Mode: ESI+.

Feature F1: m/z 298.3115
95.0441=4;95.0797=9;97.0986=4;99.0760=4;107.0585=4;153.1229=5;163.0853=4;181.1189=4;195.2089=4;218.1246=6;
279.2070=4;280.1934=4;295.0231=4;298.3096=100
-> Tentative composition C19H40NO+. This scan alone may not settle the call. RT 5.7 min.

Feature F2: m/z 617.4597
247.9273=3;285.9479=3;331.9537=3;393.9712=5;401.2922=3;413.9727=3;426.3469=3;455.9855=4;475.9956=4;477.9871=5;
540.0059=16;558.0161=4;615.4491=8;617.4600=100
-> Tentative composition C32H66NaO9+. Another ion of the same compound would help confirm this. RT 5.7 min.

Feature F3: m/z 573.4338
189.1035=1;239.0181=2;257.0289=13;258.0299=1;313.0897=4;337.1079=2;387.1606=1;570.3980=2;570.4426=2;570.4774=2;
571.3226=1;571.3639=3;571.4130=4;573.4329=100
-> The ion is C30H62NaO8+. Another ion of the same compound would help confirm this. RT 5.7 min.

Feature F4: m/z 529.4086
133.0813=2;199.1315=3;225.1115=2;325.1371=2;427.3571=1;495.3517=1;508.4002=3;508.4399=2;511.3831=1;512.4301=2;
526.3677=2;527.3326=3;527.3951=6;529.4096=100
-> Tentative composition C28H58NaO7+. Another ion of the same compound would help confirm this. RT 5.7 min.

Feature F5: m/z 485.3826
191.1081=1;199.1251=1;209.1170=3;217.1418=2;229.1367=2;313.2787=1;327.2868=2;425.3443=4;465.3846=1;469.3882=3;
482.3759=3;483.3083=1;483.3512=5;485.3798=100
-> Tentative composition C26H54NaO6+. Another ion of the same compound would help confirm this. RT 5.7 min.

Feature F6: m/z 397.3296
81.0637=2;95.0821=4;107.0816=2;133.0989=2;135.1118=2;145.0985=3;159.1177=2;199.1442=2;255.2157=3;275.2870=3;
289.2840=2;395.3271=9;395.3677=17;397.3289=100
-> No annotation. RT 5.7 min.

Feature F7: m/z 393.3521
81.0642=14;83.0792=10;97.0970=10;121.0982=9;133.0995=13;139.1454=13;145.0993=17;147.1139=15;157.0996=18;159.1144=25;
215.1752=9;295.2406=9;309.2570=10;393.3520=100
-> Tentative composition C29H45+. RT 5.7 min.

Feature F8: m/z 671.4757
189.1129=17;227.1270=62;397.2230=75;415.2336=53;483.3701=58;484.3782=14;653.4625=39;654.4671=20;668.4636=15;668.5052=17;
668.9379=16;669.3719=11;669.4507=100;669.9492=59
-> Tentative composition C37H67O10+. Estimated probability 0.56. RT 5.7 min.
Peaks: 653.4625 = C37H65O9+ loss of H2O | 483.3701 = C28H51O6+ loss of C9H16O4 | 415.2336 = C21H35O8+ | 397.2230 = C21H33O7+ | 227.1270 = C12H19O4+ | 189.1129 = C9H17O4+

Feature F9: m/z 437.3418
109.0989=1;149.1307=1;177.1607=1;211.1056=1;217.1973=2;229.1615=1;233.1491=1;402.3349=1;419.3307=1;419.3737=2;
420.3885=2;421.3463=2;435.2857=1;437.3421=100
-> Tentative composition C30H45O2+. RT 5.8 min.

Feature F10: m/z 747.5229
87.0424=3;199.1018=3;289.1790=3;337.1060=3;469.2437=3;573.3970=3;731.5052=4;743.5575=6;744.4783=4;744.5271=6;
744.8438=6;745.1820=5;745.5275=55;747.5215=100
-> Tentative composition C38H76NaO12+. Another ion of the same compound would help confirm this. RT 5.8 min.

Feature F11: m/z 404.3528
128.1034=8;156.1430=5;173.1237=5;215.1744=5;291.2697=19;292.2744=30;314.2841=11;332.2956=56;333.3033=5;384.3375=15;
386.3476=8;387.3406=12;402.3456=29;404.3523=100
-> Tentative composition C26H46NO2+. Estimated probability 0.59. RT 5.8 min.
Structure candidates for C26H45NO2 [M+H]+, most likely first: CC(O)(C1CCCCN1)C1CCC2C3CCC4CC(O)CCC4(C)C3CCC21C, p=0.15 | CC(CCC(=O)N(C)C)C1CCC2C3CCC4CC(O)CCC4(C)C3CCC12C, p=0.05 | CCCCCC(O)C=CC1C(O)CC2C=C(CCCCCN3CCCCC3)CC21, p=0.05 | none of these, p=0.75
Peaks: 404.3523 = C26H46NO2+ precursor | 332.2956 = C22H38NO+ loss of C4H8O | 314.2841 = C22H36N+ loss of C4H10O2 | 291.2697 = C20H35O+ loss of C6H11NO

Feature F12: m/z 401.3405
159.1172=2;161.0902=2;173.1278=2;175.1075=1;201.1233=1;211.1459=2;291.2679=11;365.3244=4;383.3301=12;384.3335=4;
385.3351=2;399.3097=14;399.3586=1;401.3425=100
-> Likely formula C27H44O2 ([M+H]+, ion C27H45O2+). Estimated probability 0.80. RT 5.8 min.
Structure candidates for C27H44O2 [M+H]+, most likely first: alfacalcidol, C=C1C(=CC=C2CCCC3(C)C2CCC3C(C)CCCC(C)C)CC(O)CC1O, p=0.33 | 7-Dehydrocholesterol 5,6-oxide, CC(C)CCCC(C)C1CCC2C3=CC4OC45CC(O)CCC5(C)C3CCC21C, p=0.09 | cholesta-5,7-dien-3beta,25-diol, CC(CCCC(C)(C)O)C1CCC2C3=CC=C4CC(O)CCC4(C)C3CCC21C, p=0.05 | none of these, p=0.53
Peaks: 401.3425 = C27H45O2+ precursor | 383.3301 = C27H43O+ loss of H2O | 291.2679 = C20H35O+ loss of C7H10O | 211.1459 = C16H19+ loss of C11H26O2 | 159.1172 = C12H15+

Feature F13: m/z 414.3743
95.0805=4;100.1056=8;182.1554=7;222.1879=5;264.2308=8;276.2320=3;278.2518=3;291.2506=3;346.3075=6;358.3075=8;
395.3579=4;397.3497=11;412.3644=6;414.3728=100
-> Precursor loses C4H8 to 358.3075, C5H8 to 346.3075. RT 5.8 min.

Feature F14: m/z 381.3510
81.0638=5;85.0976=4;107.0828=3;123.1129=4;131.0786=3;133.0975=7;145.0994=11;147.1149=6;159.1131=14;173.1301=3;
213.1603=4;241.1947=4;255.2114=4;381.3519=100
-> The ion is C28H45+. RT 5.9 min.

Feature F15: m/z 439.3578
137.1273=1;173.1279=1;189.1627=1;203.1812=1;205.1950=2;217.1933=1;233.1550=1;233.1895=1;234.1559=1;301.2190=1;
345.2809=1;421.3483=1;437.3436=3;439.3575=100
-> Tentative composition C30H47O2+. Estimated probability 0.80. RT 5.9 min.
Peaks: 439.3575 = C30H47O2+ precursor | 421.3483 = C30H45O+ loss of H2O | 345.2809 = C23H37O2+ loss of C7H10 | 233.1895 = C16H25O+ | 233.1550 = C15H21O2+ | 217.1933 = C16H25+ | 205.1950 = C15H25+ | 189.1627 = C14H21+

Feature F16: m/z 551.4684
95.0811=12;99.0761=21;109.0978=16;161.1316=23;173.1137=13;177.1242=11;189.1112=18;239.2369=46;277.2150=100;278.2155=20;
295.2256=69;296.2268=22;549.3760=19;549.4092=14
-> Tentative composition C34H63O5+. This scan alone may not settle the call. Estimated probability 0.89. RT 5.9 min.
Peaks: 295.2256 = C18H31O3+ | 277.2150 = C18H29O2+ | 239.2369 = C16H31O+ | 189.1112 = C9H17O4+ | 161.1316 = C12H17+

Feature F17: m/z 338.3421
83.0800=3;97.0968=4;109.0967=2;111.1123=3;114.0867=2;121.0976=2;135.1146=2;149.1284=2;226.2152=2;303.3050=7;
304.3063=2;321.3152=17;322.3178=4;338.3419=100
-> Likely formula C22H43NO ([M+H]+, ion C22H44NO+). This scan alone may not settle the call. Estimated probability 0.93. RT 5.9 min.
Peaks: 338.3419 = C22H44NO+ precursor | 321.3152 = C22H41O+ loss of NH3 | 303.3050 = C22H39+ loss of H2O + NH3 | 226.2152 = C14H28NO+ loss of C8H16 | 135.1146 = C10H15+

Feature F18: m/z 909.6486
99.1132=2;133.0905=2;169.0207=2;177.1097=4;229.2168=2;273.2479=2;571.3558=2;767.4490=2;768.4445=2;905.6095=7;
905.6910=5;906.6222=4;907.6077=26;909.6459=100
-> Tentative composition C46H94NaO15+. Another ion of the same compound would help confirm this. RT 6.0 min.

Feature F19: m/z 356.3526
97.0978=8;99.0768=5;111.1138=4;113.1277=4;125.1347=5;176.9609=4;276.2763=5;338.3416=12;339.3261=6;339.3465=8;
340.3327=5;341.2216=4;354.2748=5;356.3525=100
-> The ion is C22H46NO2+. RT 6.0 min.

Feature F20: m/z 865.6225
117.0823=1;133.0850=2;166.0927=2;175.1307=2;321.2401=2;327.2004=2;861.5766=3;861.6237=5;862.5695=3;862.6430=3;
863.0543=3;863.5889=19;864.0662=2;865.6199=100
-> Tentative composition C44H90NaO14+. Another ion of the same compound would help confirm this. RT 6.0 min.

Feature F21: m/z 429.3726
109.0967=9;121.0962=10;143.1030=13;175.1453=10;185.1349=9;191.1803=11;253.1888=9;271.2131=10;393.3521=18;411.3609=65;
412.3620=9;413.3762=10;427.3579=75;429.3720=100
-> The ion is C29H49O2+. RT 6.0 min.

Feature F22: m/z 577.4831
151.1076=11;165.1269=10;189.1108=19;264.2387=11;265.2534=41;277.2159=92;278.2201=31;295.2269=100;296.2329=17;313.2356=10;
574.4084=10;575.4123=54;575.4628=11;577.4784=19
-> Tentative composition C36H65O5+. Estimated probability 0.55. RT 6.0 min.
Peaks: 577.4784 = C36H65O5+ precursor | 313.2356 = C18H33O4+ | 295.2269 = C18H31O3+ | 277.2159 = C18H29O2+ | 265.2534 = C18H33O+ | 189.1108 = C9H17O4+ | 165.1269 = C11H17O+

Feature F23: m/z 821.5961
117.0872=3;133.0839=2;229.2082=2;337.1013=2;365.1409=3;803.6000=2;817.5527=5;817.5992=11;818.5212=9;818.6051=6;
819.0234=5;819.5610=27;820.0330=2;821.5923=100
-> Tentative composition C42H86NaO13+. Another ion of the same compound would help confirm this. RT 6.0 min.

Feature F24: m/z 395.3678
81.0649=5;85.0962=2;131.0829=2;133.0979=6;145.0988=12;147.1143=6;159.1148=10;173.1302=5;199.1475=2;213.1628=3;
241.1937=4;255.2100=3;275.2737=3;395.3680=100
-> Tentative composition C29H47+. RT 6.0 min.

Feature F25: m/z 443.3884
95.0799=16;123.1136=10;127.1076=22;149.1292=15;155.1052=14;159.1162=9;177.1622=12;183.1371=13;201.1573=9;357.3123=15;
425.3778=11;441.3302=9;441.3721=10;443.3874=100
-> Tentative composition C30H51O2+. RT 6.0 min.

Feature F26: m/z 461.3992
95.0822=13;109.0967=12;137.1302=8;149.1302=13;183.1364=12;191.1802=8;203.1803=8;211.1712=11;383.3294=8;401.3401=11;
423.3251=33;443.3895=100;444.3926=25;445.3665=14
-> Likely formula C30H52O3 ([M+H]+, ion C30H53O3+). Estimated probability 0.83. RT 6.0 min.
Peaks: 445.3665 = C29H49O3+ loss of CH4 | 443.3895 = C30H51O2+ loss of H2O | 401.3401 = C27H45O2+ loss of C3H8O | 383.3294 = C27H43O+ loss of C3H10O2 | 203.1803 = C15H23+ | 191.1802 = C14H23+ | 183.1364 = C11H19O2+ | 149.1302 = C11H17+ | 137.1302 = C10H17+

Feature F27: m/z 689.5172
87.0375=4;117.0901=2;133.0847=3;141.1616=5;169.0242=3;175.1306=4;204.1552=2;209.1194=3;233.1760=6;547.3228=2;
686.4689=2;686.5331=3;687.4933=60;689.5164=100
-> Tentative composition C36H74NaO10+. Another ion of the same compound would help confirm this. RT 6.0 min.

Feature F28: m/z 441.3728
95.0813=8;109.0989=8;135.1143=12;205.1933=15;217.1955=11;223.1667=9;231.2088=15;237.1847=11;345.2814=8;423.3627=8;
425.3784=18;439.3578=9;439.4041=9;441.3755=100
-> The ion is C30H49O2+. RT 6.1 min.

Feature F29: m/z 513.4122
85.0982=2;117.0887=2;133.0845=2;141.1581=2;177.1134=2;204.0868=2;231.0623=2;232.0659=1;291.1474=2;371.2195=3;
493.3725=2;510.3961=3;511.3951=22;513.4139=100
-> Tentative composition C28H58NaO6+. Another ion of the same compound would help confirm this. RT 6.1 min.

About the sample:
Source: Homo sapiens
MS platform: maXis
Clinical group: healthy
Material: skin
Title: DrugMetabolism
